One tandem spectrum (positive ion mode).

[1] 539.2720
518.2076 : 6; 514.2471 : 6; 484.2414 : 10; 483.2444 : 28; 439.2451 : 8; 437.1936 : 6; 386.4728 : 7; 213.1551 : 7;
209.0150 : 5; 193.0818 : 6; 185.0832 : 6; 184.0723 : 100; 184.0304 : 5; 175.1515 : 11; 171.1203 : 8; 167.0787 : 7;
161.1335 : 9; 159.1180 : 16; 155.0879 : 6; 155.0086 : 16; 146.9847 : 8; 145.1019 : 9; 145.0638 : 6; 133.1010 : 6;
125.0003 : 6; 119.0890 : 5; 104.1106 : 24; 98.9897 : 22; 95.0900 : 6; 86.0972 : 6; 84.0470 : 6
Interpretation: Best ion formula, uncertain: C24H40N6O6P+. Estimated probability 0.61. Elutes at 6.7 min.
Fragment ions: 86.0972: C5H12N+ | 133.1010: C10H13+ | 145.1019: C11H13+ | 159.1180: C12H15+ | 161.1335: C12H17+ | 437.1936: C20H30N4O5P+ (C4H10N2O lost)

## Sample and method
Sample origin: Mus musculus
MS platform: maXis 4G
Treatment: taurocholic acid gavage
Material: jejunum
Extract: methanol-water (7:3)
Dataset: Bile acids gavage experiment
